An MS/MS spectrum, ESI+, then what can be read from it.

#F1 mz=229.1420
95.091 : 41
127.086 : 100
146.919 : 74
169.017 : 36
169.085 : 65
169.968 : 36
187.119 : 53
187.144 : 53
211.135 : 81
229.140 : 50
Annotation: Formula: undetermined. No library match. Eluted at 5 s.

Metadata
Study organism: Homo sapiens/Rattus norvegicus
Method: QTOF positive mode
Data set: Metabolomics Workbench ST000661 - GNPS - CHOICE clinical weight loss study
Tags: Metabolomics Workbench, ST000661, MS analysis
